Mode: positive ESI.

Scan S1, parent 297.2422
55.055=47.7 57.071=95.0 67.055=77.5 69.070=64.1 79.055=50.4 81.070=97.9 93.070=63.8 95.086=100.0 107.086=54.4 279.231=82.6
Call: Low-mass fragments fit 107.086 C8H11+, 95.086 C7H11+, 93.070 C7H9+, 81.070 C6H9+, 79.055 C6H7+, 69.070 C5H9+, 67.055 C5H7+, 57.071 C4H9+, 55.055 C4H7+. RT 166 s.

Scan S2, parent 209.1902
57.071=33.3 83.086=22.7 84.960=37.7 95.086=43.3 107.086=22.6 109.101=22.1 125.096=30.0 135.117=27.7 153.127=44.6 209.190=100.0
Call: The ion is C14H25O+. RT 166 s.
Annotated peaks: m/z 57.071 C4H9+; m/z 83.086 C6H11+; m/z 95.086 C7H11+; m/z 107.086 C8H11+; m/z 109.101 C8H13+; m/z 125.096 C8H13O+ (C6H12 lost); m/z 135.117 C10H15+ (C4H10O lost); m/z 153.127 C10H17O+ (C4H8 lost); m/z 209.190 precursor
Candidates for C14H26O2 [M+H-H2O]+, with the chance of each: 2,4,7,9-Tetramethyl-5-decyne-4,7-diol, CC(C)CC(C)(O)C#CC(C)(O)CC(C)C (0.30); other (0.70)

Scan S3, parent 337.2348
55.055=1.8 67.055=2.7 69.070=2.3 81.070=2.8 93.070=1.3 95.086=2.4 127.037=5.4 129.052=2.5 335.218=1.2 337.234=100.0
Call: Likely formula C18H34O4 ([M+Na]+, ion C18H34NaO4+). RT 167 s.
Annotated peaks: m/z 55.055 C4H7+; m/z 67.055 C5H7+; m/z 69.070 C5H9+; m/z 81.070 C6H9+; m/z 93.070 C7H9+; m/z 95.086 C7H11+; m/z 127.037 C4H8NaO3+; m/z 129.052 C4H10NaO3+; m/z 337.234 precursor

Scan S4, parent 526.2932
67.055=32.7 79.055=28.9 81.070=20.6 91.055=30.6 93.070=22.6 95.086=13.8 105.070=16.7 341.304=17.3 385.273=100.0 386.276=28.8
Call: The ion is C27H45NO7P+. Likely class: Glycerophospholipids. RT 168 s.
Annotated peaks: m/z 67.055 C5H7+; m/z 79.055 C6H7+; m/z 81.070 C6H9+; m/z 91.055 C7H7+; m/z 93.070 C7H9+; m/z 95.086 C7H11+; m/z 105.070 C8H9+

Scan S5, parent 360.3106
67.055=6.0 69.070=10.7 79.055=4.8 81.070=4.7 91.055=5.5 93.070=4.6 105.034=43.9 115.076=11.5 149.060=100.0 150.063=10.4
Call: Best ion formula, uncertain: C20H42NO4+. This scan alone may not settle the call. RT 168 s.

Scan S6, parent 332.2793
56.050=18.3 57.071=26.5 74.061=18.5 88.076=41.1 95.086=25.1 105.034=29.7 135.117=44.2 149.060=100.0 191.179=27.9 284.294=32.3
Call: Best ion formula, uncertain: C18H38NO4+. RT 168 s.
Annotated peaks: m/z 57.071 C4H9+; m/z 95.086 C7H11+; m/z 105.034 C7H5O+; m/z 135.117 C10H15+

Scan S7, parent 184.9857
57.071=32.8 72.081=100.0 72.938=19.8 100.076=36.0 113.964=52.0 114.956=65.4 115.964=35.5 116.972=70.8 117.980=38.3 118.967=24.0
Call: Reads as inorganic or metal-containing ion. RT 169 s.

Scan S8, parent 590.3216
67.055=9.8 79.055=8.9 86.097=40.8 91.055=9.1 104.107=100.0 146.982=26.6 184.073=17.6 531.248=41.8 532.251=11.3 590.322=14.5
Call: Tentatively the lipid LPC 22:6 (C30H50NO7P, [M+Na]+). RT 170 s.
Annotated peaks: m/z 67.055 C5H7+; m/z 79.055 C6H7+; m/z 86.097 C5H12N+; m/z 91.055 C7H7+; m/z 104.107 C5H14NO+; m/z 146.982 C2H5NaO4P+; m/z 531.248 C27H41NaO7P+ (C3H9N lost); m/z 590.322 precursor

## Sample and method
Source: Mus musculus
Mass spectrometer: Q Exactive
Preparation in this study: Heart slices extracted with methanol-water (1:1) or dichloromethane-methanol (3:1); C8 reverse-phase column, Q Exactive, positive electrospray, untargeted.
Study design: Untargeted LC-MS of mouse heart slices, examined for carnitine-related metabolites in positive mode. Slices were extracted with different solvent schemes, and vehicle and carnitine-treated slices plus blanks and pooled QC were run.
Run details: method: C8 column, positive mode, Q Exactive; material: heart slices; extract: methanol-water (1:1); latitude and longitude as deposited: 35.19 N, 97.44 W
Dataset: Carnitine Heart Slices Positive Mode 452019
